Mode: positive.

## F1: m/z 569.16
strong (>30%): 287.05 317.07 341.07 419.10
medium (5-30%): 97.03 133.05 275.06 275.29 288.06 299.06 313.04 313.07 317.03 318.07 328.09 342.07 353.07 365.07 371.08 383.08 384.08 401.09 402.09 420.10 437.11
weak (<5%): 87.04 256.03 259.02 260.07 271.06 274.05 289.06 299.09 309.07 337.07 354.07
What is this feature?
Tentatively COc1cc2c(=O)c3c(O)c(C4OC(COC5OCC(O)(CO)C5O)C(O)C(O)C4O)c(O)cc3oc2cc1O or a related isomer (C25H28O15, [M+H]+). Class: Benzopyrans. Observed at 133 s.
Possible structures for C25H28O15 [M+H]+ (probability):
COc1cc2c(=O)c3c(O)c(C4OC(COC5OCC(O)(CO)C5O)C(O)C(O)C4O)c(O)cc3oc2cc1O (15%)
COc1cc2c(=O)c3c(O)c(C4OC(CO)C(O)C(O)C4OC4OCC(O)(CO)C4O)c(O)cc3oc2cc1O (8%)
other (77%)

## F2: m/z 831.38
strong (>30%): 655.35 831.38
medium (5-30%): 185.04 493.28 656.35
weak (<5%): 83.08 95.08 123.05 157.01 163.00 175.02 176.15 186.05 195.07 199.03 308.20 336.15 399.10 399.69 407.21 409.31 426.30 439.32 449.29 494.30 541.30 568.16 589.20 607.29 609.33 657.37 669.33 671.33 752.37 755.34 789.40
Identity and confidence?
Likely C=C1CCC2(C(=O)OC3OC(CO)C(O)C(O)C3O)CCC3(C)C(=CCC4C5(C)CC(O)C(OC6OC(C(=O)O)C(O)C(O)C6O)C(C)(C=O)C5CCC43C)C2C1 or a close isomer (C41H60O16, [M+Na]+). Observed at 165 s.
Possible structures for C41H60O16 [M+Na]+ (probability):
C=C1CCC2(C(=O)OC3OC(CO)C(O)C(O)C3O)CCC3(C)C(=CCC4C5(C)CC(O)C(OC6OC(C(=O)O)C(O)C(O)C6O)C(C)(C=O)C5CCC43C)C2C1 (22%)
other (78%)

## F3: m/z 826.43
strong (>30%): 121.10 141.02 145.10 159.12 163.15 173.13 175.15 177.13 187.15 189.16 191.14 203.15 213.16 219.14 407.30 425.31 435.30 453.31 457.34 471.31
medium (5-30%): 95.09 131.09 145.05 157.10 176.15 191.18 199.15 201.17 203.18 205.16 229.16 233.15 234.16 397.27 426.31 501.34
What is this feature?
Best ion formula, uncertain: C41H64NO16+. Observed at 165 s.

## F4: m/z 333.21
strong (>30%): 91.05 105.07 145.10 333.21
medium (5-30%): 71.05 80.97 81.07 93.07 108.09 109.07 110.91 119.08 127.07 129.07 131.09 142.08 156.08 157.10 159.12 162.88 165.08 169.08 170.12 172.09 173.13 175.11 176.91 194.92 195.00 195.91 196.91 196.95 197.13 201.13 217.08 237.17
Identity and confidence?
Best ion formula, uncertain: C20H29O4+. A better scan would help confirm this. Observed at 209 s.

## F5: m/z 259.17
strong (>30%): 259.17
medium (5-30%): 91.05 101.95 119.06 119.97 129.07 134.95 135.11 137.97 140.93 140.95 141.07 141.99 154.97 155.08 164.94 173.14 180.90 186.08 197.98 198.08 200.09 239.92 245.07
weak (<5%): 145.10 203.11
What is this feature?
Best ion formula, uncertain: C17H23O2+. This ion alone may not settle the call. Observed at 221 s.

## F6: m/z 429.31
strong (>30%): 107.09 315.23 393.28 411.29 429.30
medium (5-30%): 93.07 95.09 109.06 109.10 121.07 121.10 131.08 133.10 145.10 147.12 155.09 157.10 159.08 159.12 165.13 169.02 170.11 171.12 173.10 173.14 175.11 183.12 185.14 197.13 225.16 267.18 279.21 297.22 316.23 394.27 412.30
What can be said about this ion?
Ion C27H41O4+, likely [M+H]+ of C27H40O4; structure open. Observed at 236 s.
Possible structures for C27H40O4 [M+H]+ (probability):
CC1CCC2(OC1)OC1CC3C4CCC5=CC(O)CCC5(C)C4C(=O)CC3(C)C1C2C (7%)
CC1CCC2(OC1)OC1CC3C4CCC5CC(=O)C=CC5(C)C4CCC3(C)C1(O)C2C (in silico) (5%)
CC1CCC2(OC1)OC1CC3C4CC(=O)C5(O)CC=CCC5(C)C4CCC3(C)C1C2C (3%)
other (85%)

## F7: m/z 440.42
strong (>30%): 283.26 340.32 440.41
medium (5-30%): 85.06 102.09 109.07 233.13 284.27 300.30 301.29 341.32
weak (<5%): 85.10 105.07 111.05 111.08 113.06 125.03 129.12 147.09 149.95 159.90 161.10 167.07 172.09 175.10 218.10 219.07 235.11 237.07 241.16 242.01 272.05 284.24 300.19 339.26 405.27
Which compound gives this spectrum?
Ion C27H54NO3+, likely [M+H]+ of C27H53NO3; structure open. A better scan would help confirm this. Observed at 245 s.
Possible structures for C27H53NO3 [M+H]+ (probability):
CCCCCCCCCCCCCCCC(=O)OCCN1C(C)(C)CC(O)CC1(C)C (in silico) (15%)
other (85%)

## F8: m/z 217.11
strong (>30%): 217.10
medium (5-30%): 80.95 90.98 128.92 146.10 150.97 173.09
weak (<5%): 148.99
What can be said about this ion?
Likely inorganic or metal-containing ion. A better scan would help confirm this. Observed at 450 s.

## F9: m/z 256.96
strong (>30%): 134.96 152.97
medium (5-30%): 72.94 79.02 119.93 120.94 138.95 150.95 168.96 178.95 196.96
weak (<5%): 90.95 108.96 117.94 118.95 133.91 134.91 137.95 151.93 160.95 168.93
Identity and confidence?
Likely inorganic or metal-containing ion. Observed at 506 s.

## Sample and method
Acquired on: Maxis II HD Bruker q-TOF
Preparation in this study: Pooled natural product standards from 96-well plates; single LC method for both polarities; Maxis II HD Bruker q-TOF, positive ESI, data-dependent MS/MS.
Run type: standard
Title: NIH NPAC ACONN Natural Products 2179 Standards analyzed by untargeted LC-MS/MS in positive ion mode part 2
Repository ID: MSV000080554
